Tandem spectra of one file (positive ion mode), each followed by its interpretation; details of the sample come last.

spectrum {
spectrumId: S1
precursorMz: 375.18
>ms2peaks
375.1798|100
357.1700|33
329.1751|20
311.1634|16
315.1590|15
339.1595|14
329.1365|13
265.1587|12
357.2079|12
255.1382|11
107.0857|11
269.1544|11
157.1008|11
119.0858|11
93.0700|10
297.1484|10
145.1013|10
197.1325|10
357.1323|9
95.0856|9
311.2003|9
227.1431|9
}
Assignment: Fragments with one fitting formula: 119.0858 C9H11+, 107.0857 C8H11+, 95.0856 C7H11+, 93.0700 C7H9+. Formula: undetermined. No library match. tR 6.5 min.

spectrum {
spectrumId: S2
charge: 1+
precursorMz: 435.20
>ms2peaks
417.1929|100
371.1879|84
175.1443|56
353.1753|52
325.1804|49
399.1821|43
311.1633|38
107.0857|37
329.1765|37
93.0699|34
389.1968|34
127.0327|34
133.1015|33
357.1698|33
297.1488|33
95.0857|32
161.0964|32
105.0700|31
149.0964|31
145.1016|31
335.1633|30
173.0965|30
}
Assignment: Fragments with one fitting formula: 149.0964 C10H13O+, 107.0857 C8H11+, 105.0700 C8H9+, 95.0857 C7H11+, 93.0699 C7H9+. Formula: undetermined. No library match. tR 6.5 min.

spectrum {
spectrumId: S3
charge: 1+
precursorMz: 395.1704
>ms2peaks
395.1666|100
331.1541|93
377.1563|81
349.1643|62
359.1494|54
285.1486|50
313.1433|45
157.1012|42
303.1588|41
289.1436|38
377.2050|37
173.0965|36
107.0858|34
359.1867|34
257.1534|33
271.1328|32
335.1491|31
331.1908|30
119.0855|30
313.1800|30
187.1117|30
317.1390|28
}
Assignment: Fragments with one fitting formula: 119.0855 C9H11+, 107.0858 C8H11+. Formula: undetermined. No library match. tR 6.3 min.

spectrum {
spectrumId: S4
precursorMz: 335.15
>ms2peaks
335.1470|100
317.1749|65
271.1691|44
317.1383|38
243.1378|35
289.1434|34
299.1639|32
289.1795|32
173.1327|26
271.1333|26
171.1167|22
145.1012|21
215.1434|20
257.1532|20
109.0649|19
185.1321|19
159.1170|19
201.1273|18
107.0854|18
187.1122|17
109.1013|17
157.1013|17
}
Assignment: Fragments with one fitting formula: 173.1327 C13H17+, 171.1167 C13H15+, 159.1170 C12H15+, 109.1013 C8H13+, 109.0649 C7H9O+, 107.0854 C8H11+. Formula: undetermined. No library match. tR 6.8 min.

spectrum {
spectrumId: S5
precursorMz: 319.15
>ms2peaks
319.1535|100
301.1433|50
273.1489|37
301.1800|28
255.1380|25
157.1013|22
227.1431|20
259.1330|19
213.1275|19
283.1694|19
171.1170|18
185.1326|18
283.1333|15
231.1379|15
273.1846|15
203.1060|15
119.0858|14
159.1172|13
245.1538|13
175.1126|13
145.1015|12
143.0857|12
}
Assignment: Fragments with one fitting formula: 159.1172 C12H15+, 143.0857 C11H11+, 119.0858 C9H11+. Formula: undetermined. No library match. tR 6.4 min.

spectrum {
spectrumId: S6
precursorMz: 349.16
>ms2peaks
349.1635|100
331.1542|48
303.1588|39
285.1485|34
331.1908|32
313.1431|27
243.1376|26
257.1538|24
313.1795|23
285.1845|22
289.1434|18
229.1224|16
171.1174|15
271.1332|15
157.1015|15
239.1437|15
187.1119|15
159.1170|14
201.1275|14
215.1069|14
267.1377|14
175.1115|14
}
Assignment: Likely calcium adduct ion: CaC14H31NO4S+. tR 6.7 min.

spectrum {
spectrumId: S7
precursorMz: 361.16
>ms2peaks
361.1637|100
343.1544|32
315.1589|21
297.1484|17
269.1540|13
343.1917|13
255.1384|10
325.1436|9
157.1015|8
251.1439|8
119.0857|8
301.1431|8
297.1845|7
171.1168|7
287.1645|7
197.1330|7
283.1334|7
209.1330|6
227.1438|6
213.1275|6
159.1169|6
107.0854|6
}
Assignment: Likely calcium adduct ion: CaC15H31NO4S+. tR 6.4 min.

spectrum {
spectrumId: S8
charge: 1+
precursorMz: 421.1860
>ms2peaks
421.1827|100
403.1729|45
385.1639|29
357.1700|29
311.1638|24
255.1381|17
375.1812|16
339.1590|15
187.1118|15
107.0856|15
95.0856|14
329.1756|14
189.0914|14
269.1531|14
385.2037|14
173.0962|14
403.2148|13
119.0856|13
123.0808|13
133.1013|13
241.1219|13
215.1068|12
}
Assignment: Fragments with one fitting formula: 123.0808 C8H11O+, 119.0856 C9H11+, 107.0856 C8H11+, 95.0856 C7H11+. Formula: undetermined. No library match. tR 6.4 min.

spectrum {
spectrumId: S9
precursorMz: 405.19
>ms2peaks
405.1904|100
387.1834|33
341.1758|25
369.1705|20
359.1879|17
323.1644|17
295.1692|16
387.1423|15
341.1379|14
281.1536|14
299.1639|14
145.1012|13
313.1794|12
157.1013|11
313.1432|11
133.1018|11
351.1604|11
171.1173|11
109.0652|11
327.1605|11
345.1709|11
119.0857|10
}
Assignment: Fragments with one fitting formula: 171.1173 C13H15+, 119.0857 C9H11+, 109.0652 C7H9O+. Formula: undetermined. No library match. tR 6.3 min.

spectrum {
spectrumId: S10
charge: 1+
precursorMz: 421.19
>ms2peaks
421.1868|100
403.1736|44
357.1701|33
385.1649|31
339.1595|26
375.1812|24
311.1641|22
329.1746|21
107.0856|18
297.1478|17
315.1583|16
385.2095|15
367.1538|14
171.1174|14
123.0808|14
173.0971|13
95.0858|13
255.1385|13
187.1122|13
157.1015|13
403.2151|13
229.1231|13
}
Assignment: Fragments with one fitting formula: 171.1174 C13H15+, 123.0808 C8H11O+, 107.0856 C8H11+, 95.0858 C7H11+. Formula: undetermined. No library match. tR 6.3 min.

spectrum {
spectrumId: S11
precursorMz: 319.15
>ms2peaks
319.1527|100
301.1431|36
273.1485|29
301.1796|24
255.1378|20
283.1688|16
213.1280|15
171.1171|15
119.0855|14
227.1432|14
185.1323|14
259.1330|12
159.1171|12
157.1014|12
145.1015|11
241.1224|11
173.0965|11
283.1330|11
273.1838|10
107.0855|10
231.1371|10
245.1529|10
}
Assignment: Fragments with one fitting formula: 159.1171 C12H15+, 119.0855 C9H11+, 107.0855 C8H11+. Formula: undetermined. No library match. tR 6.7 min.

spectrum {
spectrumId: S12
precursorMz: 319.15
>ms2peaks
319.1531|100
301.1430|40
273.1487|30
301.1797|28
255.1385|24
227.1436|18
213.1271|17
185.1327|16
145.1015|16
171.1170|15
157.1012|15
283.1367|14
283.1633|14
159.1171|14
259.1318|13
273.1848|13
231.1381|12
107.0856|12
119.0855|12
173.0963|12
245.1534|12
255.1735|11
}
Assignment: Fragments with one fitting formula: 159.1171 C12H15+, 119.0855 C9H11+, 107.0856 C8H11+. Formula: undetermined. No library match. tR 6.5 min.

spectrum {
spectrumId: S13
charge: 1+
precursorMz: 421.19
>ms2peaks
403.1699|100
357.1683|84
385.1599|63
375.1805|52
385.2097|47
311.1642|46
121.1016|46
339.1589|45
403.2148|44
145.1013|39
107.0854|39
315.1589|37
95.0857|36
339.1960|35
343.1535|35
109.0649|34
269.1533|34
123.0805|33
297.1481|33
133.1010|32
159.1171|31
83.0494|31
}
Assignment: Fragments with one fitting formula: 159.1171 C12H15+, 123.0805 C8H11O+, 121.1016 C9H13+, 109.0649 C7H9O+, 107.0854 C8H11+, 95.0857 C7H11+, 83.0494 C5H7O+. Formula: undetermined. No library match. tR 6.6 min.

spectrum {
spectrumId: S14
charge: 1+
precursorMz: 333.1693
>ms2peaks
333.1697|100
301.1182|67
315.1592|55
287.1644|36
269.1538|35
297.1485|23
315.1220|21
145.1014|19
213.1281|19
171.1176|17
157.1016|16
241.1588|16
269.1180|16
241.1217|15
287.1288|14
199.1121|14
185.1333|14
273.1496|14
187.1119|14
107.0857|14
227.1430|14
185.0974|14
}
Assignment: Fragments with one fitting formula: 171.1176 C13H15+, 107.0857 C8H11+. Formula: undetermined. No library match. tR 6.3 min.

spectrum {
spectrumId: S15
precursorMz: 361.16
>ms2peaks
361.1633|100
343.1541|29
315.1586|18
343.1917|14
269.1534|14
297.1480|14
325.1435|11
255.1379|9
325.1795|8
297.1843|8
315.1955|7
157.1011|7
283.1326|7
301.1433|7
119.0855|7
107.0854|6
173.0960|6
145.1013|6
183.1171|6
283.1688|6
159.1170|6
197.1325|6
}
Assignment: Fragments with one fitting formula: 159.1170 C12H15+, 119.0855 C9H11+, 107.0854 C8H11+. Formula: undetermined. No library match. tR 6.7 min.

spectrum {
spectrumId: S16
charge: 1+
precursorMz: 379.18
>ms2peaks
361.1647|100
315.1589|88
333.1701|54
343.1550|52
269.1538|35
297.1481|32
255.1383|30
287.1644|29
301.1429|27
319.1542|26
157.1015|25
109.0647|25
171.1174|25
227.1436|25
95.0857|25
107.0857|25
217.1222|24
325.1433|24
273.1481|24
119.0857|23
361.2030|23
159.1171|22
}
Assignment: Likely calcium adduct ion: CaC16H34NO4Cl+. tR 6.5 min.

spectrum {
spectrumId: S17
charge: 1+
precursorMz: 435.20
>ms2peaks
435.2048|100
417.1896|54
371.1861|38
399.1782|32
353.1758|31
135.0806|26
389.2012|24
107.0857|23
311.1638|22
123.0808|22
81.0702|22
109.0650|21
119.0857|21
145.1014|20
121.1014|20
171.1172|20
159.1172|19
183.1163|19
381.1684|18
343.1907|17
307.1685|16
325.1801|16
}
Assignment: Fragments with one fitting formula: 171.1172 C13H15+, 159.1172 C12H15+, 135.0806 C9H11O+, 123.0808 C8H11O+, 121.1014 C9H13+, 119.0857 C9H11+, 109.0650 C7H9O+, 107.0857 C8H11+, 81.0702 C6H9+. Formula: undetermined. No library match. tR 6.8 min.

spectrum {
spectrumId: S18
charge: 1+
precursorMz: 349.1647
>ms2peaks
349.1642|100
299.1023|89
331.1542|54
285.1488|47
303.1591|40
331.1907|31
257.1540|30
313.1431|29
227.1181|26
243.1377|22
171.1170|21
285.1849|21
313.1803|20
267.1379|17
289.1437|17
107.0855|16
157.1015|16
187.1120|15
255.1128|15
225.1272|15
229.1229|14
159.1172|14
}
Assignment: Fragments with one fitting formula: 171.1170 C13H15+, 159.1172 C12H15+, 107.0855 C8H11+. Formula: undetermined. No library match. tR 6.5 min.

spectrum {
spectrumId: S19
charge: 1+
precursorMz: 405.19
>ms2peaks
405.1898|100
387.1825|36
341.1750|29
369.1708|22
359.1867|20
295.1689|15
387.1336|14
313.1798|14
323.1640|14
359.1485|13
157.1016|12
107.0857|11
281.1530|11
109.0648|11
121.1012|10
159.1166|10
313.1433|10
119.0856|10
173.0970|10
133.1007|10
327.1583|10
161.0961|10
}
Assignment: Fragments with one fitting formula: 159.1166 C12H15+, 121.1012 C9H13+, 119.0856 C9H11+, 109.0648 C7H9O+, 107.0857 C8H11+. Formula: undetermined. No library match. tR 6.4 min.

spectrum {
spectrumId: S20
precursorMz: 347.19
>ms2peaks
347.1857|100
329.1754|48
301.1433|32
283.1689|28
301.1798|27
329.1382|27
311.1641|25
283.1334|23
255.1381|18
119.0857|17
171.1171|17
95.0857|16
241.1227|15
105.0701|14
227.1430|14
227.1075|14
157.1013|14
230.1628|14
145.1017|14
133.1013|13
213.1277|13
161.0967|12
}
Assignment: Fragments with one fitting formula: 171.1171 C13H15+, 119.0857 C9H11+, 105.0701 C8H9+, 95.0857 C7H11+. Formula: undetermined. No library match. tR 6.4 min.

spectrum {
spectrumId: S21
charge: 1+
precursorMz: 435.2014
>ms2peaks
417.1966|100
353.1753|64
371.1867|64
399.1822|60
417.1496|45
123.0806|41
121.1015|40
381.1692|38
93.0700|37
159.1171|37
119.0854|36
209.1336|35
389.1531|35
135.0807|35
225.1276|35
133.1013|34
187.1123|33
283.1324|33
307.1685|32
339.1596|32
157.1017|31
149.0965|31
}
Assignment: Fragments with one fitting formula: 159.1171 C12H15+, 149.0965 C10H13O+, 135.0807 C9H11O+, 123.0806 C8H11O+, 121.1015 C9H13+, 119.0854 C9H11+, 93.0700 C7H9+. Formula: undetermined. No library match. tR 6.4 min.

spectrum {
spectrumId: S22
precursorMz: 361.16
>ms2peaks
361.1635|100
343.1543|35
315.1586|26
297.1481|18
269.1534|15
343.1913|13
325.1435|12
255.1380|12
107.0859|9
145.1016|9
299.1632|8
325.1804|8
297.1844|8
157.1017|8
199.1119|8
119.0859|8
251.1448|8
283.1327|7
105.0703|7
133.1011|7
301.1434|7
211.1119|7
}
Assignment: Fragments with one fitting formula: 119.0859 C9H11+, 107.0859 C8H11+, 105.0703 C8H9+. Formula: undetermined. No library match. tR 6.3 min.

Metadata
Source given for the study: environmental samples
MS platform: Q Exactive
Preparation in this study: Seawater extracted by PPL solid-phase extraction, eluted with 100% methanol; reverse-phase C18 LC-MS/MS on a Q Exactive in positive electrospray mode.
Run details: material: seawater dissolved organic matter; extract: PPL solid-phase extraction, methanol elution; method: C18 reverse phase, positive ESI, Q Exactive; latitude and longitude as deposited: 34.85 N, 121.46 W
Project: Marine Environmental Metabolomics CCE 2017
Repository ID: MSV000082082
